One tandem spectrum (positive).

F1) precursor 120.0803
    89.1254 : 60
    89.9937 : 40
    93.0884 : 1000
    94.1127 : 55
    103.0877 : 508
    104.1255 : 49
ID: Tentative composition C8H10N+. A better scan would help confirm this. Much of the strong signal is not assigned to this ion. tR 496 s.

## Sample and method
Sample origin: Homo sapiens
Instrument: LTQ Orbitrap Velos (Thermo Scientific)
Material: maternal plasma
Study: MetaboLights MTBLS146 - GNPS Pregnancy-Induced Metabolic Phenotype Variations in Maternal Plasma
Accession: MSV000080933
